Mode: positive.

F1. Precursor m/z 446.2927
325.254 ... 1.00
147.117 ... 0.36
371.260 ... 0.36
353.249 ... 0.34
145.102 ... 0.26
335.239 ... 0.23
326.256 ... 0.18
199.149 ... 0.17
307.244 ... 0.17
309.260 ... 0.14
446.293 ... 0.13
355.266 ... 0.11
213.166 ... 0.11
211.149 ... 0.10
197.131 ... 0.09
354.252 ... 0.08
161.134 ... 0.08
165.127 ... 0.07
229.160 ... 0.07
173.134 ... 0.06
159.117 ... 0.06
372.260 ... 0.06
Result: Precursor loses C2H5NO2 to 371.260. Low-mass fragments fit 165.127 C11H17O+, 159.117 C12H15+, 147.117 C11H15+, 145.102 C11H13+. Elutes at 306 s.

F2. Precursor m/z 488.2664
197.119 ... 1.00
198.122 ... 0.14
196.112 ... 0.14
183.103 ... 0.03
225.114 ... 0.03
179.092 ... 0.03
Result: Tentative composition C27H38NO7+. This scan alone may not settle the call. (p = 0.70). Elutes at 278 s.

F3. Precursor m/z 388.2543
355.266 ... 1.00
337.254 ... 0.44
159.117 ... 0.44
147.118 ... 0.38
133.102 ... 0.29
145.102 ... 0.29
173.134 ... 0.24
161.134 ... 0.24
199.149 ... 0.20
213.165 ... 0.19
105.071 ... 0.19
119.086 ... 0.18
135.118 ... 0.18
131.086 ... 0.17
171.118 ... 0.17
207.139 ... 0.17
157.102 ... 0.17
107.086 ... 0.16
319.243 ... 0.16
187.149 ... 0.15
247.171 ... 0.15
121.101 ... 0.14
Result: Low-mass fragments fit 133.102 C10H13+, 121.101 C9H13+, 119.086 C9H11+. Elutes at 301 s.

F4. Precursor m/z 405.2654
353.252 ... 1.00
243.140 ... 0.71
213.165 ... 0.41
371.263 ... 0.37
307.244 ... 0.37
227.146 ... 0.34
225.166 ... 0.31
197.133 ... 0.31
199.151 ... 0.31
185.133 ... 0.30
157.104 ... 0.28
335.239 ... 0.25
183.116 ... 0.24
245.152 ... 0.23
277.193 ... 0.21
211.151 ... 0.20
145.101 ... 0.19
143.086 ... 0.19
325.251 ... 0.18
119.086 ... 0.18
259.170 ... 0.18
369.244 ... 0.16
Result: Tentative composition C24H37O5+. This scan alone may not settle the call. Elutes at 295 s.

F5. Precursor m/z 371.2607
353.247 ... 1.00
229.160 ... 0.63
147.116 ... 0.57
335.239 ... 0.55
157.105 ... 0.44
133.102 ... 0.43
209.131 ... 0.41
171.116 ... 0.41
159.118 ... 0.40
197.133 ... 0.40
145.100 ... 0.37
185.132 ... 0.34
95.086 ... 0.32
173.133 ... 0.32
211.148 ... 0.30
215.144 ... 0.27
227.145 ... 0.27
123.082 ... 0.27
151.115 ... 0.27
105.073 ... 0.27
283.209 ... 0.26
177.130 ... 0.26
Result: Precursor loses 2 H2O to 335.239. Low-mass fragments fit 171.116 C13H15+, 147.116 C11H15+, 95.086 C7H11+. Elutes at 306 s.

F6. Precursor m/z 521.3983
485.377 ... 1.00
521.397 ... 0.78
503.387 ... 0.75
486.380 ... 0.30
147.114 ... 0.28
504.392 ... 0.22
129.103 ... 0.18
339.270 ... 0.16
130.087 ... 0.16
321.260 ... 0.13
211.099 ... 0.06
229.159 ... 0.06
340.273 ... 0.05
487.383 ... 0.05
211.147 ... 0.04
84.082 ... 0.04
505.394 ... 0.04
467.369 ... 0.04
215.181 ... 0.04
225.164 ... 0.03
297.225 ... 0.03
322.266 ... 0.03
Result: Precursor loses H2O to 503.387, 2 H2O to 485.377. Low-mass fragments fit 129.103 C6H13N2O+. Elutes at 285 s.

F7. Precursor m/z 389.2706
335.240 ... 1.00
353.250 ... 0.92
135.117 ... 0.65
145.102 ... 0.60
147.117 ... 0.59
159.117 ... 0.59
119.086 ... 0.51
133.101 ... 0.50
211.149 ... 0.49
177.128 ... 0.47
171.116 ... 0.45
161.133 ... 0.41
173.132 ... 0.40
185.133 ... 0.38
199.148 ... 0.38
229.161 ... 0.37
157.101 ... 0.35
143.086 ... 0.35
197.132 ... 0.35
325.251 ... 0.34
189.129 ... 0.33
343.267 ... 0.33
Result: Fragment formulas: 159.117 C12H15+, 147.117 C11H15+, 145.102 C11H13+, 135.117 C10H15+, 133.101 C10H13+, 119.086 C9H11+. Composition C24H37O4+; not identified further. Likely class: Steroids and steroid derivatives. (p = 1.00). Elutes at 305 s.

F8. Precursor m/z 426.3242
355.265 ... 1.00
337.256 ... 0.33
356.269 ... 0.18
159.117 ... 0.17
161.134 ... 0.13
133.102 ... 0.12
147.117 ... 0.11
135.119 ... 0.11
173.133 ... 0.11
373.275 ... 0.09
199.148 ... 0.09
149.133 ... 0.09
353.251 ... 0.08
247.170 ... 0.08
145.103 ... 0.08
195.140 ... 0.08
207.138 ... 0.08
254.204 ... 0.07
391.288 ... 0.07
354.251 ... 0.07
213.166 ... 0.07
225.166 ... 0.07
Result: Low-mass fragments fit 173.133 C13H17+, 159.117 C12H15+, 149.133 C11H17+, 147.117 C11H15+. Elutes at 302 s.

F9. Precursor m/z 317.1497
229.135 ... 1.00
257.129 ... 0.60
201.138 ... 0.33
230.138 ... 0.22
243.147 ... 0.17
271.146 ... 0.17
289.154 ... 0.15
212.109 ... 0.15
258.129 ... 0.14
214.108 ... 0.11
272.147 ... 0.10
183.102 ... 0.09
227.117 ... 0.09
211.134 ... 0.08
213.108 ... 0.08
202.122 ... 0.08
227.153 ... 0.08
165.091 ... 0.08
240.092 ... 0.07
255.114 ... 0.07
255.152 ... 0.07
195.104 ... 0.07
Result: Fragment formulas: 289.154 C16H21N2O3+, 257.129 C15H17N2O2+, 227.117 C14H15N2O+, 214.108 C10H16NO4+, 201.138 C13H17N2+, 183.102 C10H15O3+. Likely formula C17H20N2O4 ([M+H]+, ion C17H21N2O4+). Elutes at 273 s.

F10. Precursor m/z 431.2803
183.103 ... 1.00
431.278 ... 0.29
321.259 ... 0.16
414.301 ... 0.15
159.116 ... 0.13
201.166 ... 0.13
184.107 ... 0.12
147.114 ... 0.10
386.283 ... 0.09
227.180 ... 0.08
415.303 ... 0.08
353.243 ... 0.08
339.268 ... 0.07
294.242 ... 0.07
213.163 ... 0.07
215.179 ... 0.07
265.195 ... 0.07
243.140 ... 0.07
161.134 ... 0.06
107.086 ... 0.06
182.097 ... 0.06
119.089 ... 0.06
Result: Tentative composition C26H39O5+. This scan alone may not settle the call. Elutes at 303 s.

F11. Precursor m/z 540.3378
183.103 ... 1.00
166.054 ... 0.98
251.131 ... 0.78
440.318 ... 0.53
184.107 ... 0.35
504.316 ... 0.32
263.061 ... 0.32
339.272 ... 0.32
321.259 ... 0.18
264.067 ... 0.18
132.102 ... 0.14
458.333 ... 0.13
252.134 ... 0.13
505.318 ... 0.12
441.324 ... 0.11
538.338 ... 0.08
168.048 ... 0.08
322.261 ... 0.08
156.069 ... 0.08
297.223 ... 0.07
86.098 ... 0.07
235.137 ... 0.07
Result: Tentative composition C29H50NO6S+. This scan alone may not settle the call. Elutes at 309 s.

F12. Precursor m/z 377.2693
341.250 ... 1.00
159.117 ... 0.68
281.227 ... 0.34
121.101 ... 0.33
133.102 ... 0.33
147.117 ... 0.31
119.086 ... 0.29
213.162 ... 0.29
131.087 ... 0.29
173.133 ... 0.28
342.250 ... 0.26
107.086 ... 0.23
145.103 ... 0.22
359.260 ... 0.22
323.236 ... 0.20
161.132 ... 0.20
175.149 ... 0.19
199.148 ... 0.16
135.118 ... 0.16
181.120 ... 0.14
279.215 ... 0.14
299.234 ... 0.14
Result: Main product ions: 159.117 C12H15+, 147.117 C11H15+, 121.101 C9H13+, 119.086 C9H11+. Composition C23H37O4+; not identified further. Elutes at 275 s.

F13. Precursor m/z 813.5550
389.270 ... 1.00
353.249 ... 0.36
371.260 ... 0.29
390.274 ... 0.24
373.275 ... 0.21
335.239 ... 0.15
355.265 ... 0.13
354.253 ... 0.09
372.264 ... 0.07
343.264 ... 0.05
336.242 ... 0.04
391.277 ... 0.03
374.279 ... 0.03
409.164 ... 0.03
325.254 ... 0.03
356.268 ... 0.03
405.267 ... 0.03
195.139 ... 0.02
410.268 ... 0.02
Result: Tentative composition C48H77O10+. This ion alone may not settle the call. Elutes at 310 s.

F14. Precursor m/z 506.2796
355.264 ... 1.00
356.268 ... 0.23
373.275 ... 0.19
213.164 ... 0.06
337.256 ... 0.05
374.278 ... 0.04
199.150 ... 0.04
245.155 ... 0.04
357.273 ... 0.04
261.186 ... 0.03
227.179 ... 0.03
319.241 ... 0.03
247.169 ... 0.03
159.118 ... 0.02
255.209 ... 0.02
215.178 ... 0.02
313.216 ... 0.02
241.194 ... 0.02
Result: Composition C24H44NO8S+; not identified further. This scan alone may not settle the call. Elutes at 278 s.

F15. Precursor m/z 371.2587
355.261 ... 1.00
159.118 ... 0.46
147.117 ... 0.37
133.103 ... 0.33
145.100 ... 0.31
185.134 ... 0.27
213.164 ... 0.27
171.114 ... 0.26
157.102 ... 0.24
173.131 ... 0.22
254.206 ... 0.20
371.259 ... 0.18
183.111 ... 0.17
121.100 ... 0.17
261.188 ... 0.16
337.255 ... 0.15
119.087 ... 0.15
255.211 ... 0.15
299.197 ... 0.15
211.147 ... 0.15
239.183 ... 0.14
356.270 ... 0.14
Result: Composition C24H35O3+; not identified further. This scan alone may not settle the call. Elutes at 274 s.

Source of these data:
Species: Mus musculus
Mass spectrometer: impact
Study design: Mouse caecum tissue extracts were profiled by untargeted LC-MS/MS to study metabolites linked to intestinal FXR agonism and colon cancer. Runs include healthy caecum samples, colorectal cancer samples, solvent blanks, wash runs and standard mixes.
Extract: methanol-water (1:1)
Health: healthy
Material: caecum tissue
Method: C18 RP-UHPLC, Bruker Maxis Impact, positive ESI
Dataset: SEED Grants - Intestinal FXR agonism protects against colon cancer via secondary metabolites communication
